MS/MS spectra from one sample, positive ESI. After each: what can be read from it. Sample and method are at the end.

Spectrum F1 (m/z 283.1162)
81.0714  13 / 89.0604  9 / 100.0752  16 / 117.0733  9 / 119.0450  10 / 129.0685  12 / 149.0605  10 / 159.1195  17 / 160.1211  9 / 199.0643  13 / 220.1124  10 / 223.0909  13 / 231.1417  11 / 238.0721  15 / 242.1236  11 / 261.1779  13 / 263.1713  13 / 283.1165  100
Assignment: Best ion formula, uncertain: C12H20NaO6+. A better scan would help confirm this. Some main peaks are unassigned, so the spectrum may be mixed. Retention 4.8 min.

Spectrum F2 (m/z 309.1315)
85.0283  96 "C4H5O2+" / 93.0736  6 / 99.0812  7 "C6H11O+" / 121.0989  6 / 123.1166  9 "C9H15+ (C5H7NaO6 lost)" / 133.1060  14 / 144.1055  17 / 145.0965  6 / 165.0672  13 / 170.0891  10 / 208.0866  6 / 249.1049  8 / 253.1447  13 / 267.0860  11 / 270.9103  6 / 291.0678  6 / 307.1505  7 / 309.1323  100 "precursor"
Assignment: Best ion formula, uncertain: C14H22NaO6+. A better scan would help confirm this. Confidence 0.77. Retention 4.8 min.

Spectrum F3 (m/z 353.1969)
81.0669  7 / 123.0777  12 / 150.0991  7 / 151.0731  13 / 151.1124  11 "C10H15O+" / 154.0625  14 "C8H10O3+•" / 197.0813  100 "C10H13O4+ (C9H16O2 lost)" / 198.0827  11 / 265.0802  8 / 281.1863  8 / 293.0624  7 / 293.1827  7 / 295.1111  8 / 297.2487  11 / 298.9568  10 / 313.8154  7 / 335.1792  9 / 351.1445  22
Assignment: Best ion formula, uncertain: C19H29O6+. A better scan would help confirm this. Confidence 0.69. Retention 4.8 min.

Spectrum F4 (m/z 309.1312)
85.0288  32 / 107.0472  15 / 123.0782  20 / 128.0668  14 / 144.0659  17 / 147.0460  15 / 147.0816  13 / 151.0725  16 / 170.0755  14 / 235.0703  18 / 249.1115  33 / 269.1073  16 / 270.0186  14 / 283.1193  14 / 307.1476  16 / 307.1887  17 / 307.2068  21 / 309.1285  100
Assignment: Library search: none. No confident formula. By mass alone: 144.0659 C6H10NO3+, 85.0288 C4H5O2+. Retention 4.8 min.

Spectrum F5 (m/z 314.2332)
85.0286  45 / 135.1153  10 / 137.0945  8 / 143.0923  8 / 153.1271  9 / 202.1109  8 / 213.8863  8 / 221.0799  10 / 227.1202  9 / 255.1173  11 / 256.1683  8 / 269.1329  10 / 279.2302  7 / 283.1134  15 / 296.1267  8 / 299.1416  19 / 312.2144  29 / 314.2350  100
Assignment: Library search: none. No confident formula. By mass alone: 153.1271 C10H17O+, 85.0286 C4H5O2+. Retention 4.8 min.

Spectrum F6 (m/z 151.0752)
88.0274  3 / 91.0541  15 "C7H7+ (C2H4O2 lost)" / 97.0692  3 / 105.0683  5 / 107.0460  2 / 107.0854  100 "C8H11+ (CO2 lost)" / 108.0901  7 / 113.0251  2 / 118.9972  2 / 132.0016  3 / 151.0763  75 "precursor"
Assignment: Ion C9H11O2+, likely [M+H]+ of C9H10O2; structure open. Class: Benzene and substituted derivatives. A better scan would help confirm this. Confidence 0.84. Retention 4.8 min.
Ranked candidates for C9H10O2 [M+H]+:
- 3,4-Dimethylbenzoic acid, Cc1ccc(C(=O)O)cc1C (0.08)
- 3,5-dimethylbenzoic acid, Cc1cc(C)cc(C(=O)O)c1 (0.07)
- 2,4-dimethylbenzoic acid, Cc1ccc(C(=O)O)c(C)c1 (0.03)
- none of these (0.82)

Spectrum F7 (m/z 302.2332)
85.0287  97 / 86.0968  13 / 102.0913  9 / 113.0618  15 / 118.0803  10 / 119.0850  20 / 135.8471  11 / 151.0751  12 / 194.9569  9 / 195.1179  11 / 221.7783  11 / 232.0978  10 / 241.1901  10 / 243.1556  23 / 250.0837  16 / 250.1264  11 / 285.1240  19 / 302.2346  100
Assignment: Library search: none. Formula candidates: C16H32NO4+ 0.23. By mass alone: 102.0913 C5H12NO+, 86.0968 C5H12N+, 85.0287 C4H5O2+. Retention 4.8 min.

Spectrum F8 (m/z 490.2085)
112.0757  9 "C6H10NO+" / 115.0539  4 / 131.0460  4 / 141.0702  7 "C11H9+" / 164.1038  5 / 169.0648  23 "C12H9O+" / 170.0672  5 / 197.0584  10 / 201.0914  9 "C13H13O2+" / 223.1019  4 / 229.0865  38 "C14H13O3+" / 230.0897  4 / 251.1317  4 / 305.1742  3 / 314.1758  100 "C19H24NO3+ (C6H8O6 lost)" / 315.1825  11 "C19H25NO3+•" / 316.1915  4 "C19H26NO3+ (C6H6O6 lost)" / 490.2046  29 "precursor"
Assignment: Ion C25H32NO9+, likely [M+H]+ of C25H31NO9; structure open. Class: Organooxygen compounds. Confidence 0.84. Retention 4.9 min.
Ranked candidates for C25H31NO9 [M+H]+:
- COc1cc(C=CC=CC=CC(=O)N2CCCCC2)ccc1OC1OC(C(=O)O)C(O)C(O)C1O (in silico) (0.12)
- none of these (0.88)

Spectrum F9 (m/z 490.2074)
112.0754  15 "C6H10NO+" / 141.0716  4 / 164.1058  4 / 169.0659  22 / 170.0648  7 / 197.0583  6 / 201.0914  10 "C13H13O2+" / 229.0848  45 / 230.0860  7 / 299.1959  4 / 299.2331  5 / 309.1338  4 / 314.1753  100 "C19H24NO3+ (C6H8O6 lost)" / 315.1797  23 / 317.2464  4 / 427.1537  4 / 445.1622  5 / 490.2101  34 "precursor"
Assignment: Ion C25H32NO9+, likely [M+H]+ of C25H31NO9; structure open. A better scan would help confirm this. Confidence 0.81. Retention 4.9 min.
Ranked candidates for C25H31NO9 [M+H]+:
- COc1cc(C=CC=CC=CC(=O)N2CCCCC2)ccc1OC1OC(C(=O)O)C(O)C(O)C1O (in silico) (0.10)
- none of these (0.90)

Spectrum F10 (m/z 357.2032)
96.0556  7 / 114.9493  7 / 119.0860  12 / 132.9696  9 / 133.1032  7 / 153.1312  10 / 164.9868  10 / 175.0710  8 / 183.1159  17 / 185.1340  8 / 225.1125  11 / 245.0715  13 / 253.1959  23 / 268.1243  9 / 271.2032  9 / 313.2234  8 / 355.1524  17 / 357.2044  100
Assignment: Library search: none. No confident formula. Mass differences fit C3H2O3 to 271.2032. By mass alone: 119.0860 C9H11+, 96.0556 C4H6N3+. Retention 4.9 min.

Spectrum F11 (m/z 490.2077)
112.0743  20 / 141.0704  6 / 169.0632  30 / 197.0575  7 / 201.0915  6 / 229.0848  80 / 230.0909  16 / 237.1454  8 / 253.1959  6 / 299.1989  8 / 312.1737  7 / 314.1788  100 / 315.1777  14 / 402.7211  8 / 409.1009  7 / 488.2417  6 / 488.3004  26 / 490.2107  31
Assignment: Best ion formula, uncertain: C25H32NO9+. A better scan would help confirm this. Retention 4.9 min.

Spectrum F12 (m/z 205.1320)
87.0439  8 / 95.0496  2 "C6H7O+ (C4H11N2Na lost)" / 106.0339  4 / 119.0858  2 "C9H11+ (CH7N2NaO lost)" / 127.0928  3 / 128.9424  3 / 135.0442  3 / 141.9563  2 / 143.0717  4 / 144.0898  3 / 145.1060  2 / 159.0441  2 / 177.1109  3 / 178.1199  34 "C9H17NNaO+ (HCN lost)" / 179.1170  5 / 196.1001  3 / 196.1386  3 / 205.1314  100 "precursor"
Assignment: Best ion formula, uncertain: C10H18N2NaO+. A better scan would help confirm this. Confidence 0.83. Retention 5.0 min.

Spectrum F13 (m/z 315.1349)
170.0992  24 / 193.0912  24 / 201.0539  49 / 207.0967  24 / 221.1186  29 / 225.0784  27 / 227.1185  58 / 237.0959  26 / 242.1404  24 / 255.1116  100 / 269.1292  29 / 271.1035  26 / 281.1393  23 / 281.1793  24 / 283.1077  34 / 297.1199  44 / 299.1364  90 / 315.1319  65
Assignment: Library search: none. No confident formula. Mass differences fit CH4O to 283.1077, CH2O2 to 269.1292. Retention 5.0 min.

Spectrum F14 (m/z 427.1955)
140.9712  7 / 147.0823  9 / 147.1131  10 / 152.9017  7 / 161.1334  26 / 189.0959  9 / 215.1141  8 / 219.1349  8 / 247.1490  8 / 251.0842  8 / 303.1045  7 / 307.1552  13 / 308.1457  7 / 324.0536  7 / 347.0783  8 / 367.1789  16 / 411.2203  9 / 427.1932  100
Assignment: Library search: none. No confident formula. By mass alone: 147.1131 C6H15N2O2+. Retention 5.0 min.

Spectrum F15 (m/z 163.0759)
105.0327  58 "C7H5O+ (C3H6O lost)" / 128.9854  7 / 139.0141  7 / 140.9900  10 / 142.9134  8 / 144.9906  7 / 163.0757  100 "precursor"
Assignment: Ion C10H11O2+, likely [M+H]+ of C10H10O2; structure open. A better scan would help confirm this. Confidence 0.89. Retention 5.0 min.
Ranked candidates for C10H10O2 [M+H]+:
- Benzoylacetone, CC(=O)CC(=O)c1ccccc1 (0.28)
- Allyl benzoate, C=CCOC(=O)c1ccccc1 (0.14)
- 1-(7-methoxycyclohepta-1,3,4,6-tetraen-1-yl)ethanone, COC1=CC=C=CC=C1C(C)=O (0.13)
- none of these (0.45)

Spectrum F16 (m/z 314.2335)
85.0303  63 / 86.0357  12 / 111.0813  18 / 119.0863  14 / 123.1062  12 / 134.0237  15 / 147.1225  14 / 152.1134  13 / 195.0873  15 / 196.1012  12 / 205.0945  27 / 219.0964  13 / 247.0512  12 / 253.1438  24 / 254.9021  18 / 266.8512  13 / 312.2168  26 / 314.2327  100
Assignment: The ion is C17H32NO4+. A better scan would help confirm this. Some main peaks are unassigned, so the spectrum may be mixed. Retention 5.0 min.

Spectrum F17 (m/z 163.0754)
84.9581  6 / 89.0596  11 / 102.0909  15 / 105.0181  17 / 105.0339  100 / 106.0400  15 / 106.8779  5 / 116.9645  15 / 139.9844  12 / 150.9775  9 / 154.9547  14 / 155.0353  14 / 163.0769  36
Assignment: Ion C10H11O2+, likely [M+H]+ of C10H10O2; structure open. Retention 5.0 min.

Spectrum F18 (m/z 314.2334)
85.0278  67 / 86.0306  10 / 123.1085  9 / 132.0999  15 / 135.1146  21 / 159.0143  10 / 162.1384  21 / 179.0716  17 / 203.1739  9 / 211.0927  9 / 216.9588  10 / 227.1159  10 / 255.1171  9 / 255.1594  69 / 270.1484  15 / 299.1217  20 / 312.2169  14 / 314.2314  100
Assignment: Best ion formula, uncertain: C17H32NO4+. Retention 5.1 min.

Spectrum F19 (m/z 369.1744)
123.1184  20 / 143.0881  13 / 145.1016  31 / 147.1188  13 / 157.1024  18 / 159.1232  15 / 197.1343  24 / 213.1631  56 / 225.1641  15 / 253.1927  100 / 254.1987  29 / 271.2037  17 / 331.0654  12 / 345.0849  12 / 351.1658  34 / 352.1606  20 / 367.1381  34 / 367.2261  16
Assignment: Best ion formula, uncertain: C19H29O5S+. Some main peaks are unassigned, so the spectrum may be mixed. Retention 5.1 min.

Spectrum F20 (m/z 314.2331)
85.0276  88 "C4H5O2+" / 112.1199  6 / 135.0784  6 / 146.0640  7 / 154.9293  5 / 161.0937  6 / 212.1971  5 / 222.9332  7 / 224.1411  5 / 240.0914  6 / 243.0498  12 / 260.1309  7 / 263.1105  6 / 285.1160  6 / 286.8964  5 / 299.1299  6 / 303.2045  10 / 314.2319  100 "precursor"
Assignment: Best ion formula, uncertain: C17H32NO4+. Confidence 0.80. Retention 5.1 min.

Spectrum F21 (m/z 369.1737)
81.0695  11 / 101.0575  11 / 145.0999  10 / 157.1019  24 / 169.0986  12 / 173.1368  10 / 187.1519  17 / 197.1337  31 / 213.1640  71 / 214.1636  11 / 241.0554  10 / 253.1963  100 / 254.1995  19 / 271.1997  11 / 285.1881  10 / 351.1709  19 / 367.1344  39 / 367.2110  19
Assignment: The ion is C19H29O5S+. Retention 5.1 min.

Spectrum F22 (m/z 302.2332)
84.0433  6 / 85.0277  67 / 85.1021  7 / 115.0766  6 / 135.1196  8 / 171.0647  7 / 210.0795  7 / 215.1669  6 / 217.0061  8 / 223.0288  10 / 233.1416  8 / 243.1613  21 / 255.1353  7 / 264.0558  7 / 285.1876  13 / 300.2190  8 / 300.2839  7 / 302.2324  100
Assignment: Best ion formula, uncertain: C16H32NO4+. Retention 5.1 min.

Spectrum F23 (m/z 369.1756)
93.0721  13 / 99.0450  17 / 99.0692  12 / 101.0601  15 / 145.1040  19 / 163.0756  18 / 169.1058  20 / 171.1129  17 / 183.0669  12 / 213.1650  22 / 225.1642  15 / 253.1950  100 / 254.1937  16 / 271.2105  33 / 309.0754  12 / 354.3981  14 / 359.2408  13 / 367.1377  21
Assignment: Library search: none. No confident formula. By mass alone: 171.1129 C8H15N2O2+, 101.0601 C5H9O2+. Retention 5.1 min.

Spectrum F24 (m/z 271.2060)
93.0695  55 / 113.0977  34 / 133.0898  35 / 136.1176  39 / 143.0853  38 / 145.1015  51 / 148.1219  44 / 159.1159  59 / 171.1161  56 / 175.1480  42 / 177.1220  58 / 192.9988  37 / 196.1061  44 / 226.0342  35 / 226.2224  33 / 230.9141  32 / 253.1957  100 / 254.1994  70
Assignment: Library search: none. No confident formula. Mass differences fit H2O to 253.1957. By mass alone: 145.1015 C11H13+, 143.0853 C11H11+, 93.0695 C7H9+. Retention 5.1 min.

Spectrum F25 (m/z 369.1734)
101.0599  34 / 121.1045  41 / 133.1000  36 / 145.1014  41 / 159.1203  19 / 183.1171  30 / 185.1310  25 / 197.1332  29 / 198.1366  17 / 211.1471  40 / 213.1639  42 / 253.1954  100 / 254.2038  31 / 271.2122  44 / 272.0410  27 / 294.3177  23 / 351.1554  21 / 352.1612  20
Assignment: The ion is C19H29O5S+. Some main peaks are unassigned, so the spectrum may be mixed. Retention 5.1 min.

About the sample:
Organism: Homo sapiens
Mass spectrometer: maXis 4G
Preparation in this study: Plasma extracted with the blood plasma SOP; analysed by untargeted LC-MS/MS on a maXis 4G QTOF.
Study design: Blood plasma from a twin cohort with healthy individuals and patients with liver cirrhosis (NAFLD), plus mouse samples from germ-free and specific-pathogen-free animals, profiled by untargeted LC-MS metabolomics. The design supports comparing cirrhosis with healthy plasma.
Clinical group: healthy
Material: blood plasma
Data set: Nobel twin study blood plasma
Tags: blood, serum, twins, NAFLD, Cirrhosis
